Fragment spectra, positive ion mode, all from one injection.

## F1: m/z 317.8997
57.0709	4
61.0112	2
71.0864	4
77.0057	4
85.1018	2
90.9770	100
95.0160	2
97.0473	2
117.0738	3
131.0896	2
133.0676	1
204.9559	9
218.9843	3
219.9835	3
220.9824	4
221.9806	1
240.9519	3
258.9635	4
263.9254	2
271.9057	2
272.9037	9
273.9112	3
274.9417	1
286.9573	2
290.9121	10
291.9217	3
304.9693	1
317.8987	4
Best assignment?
Likely inorganic or metal-containing ion. RT 1.0 min. Collision energy 30.

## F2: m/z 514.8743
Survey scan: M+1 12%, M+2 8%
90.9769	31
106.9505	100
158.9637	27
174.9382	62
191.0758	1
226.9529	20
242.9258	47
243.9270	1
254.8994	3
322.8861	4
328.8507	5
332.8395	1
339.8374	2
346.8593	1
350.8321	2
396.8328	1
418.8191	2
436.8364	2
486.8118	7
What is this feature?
Likely inorganic or metal-containing ion. RT 1.1 min. Collision energy 30.

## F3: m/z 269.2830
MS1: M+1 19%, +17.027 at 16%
55.0552	34 <C4H7+>
57.0710	56 <C4H9+>
57.9336	10
64.0325	13
69.0707	100 <C5H9+>
71.0863	31 <C5H11+>
81.0617	10
83.0862	76 <C6H11+>
85.1018	16 <C6H13+>
95.0863	18 <C7H11+>
96.0897	12
97.1015	77 <C7H13+>
102.0553	12
109.1014	14 <C8H13+>
111.1177	28 <C8H15+>
125.0197	11
136.0625	30
137.0660	25
204.1125	12
255.8830	21
Best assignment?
Tentatively the lipid FOH 18:1 (C18H36O, [M+H]+). RT 0.9 min. Collision energy 30.

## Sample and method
Organism or sample type: Homo sapiens
Acquired on: Agilent 6545 QTOF
Extract: 80% methanol
Material: breast cancer cells
Genotype: control (empty vector)
Strain: MDA-MB-231
Sample: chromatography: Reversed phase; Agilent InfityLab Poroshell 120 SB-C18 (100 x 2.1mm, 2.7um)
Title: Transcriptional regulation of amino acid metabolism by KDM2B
